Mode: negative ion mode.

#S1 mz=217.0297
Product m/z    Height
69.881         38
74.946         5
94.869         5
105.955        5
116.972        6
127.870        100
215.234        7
Likely inorganic or metal-containing ion. Confidence 0.65.
